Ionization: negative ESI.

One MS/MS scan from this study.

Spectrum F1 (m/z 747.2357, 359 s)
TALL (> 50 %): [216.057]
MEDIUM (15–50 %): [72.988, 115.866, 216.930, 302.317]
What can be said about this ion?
Tentative composition C32H43O20-. This ion alone may not settle the call. (p = 0.57)
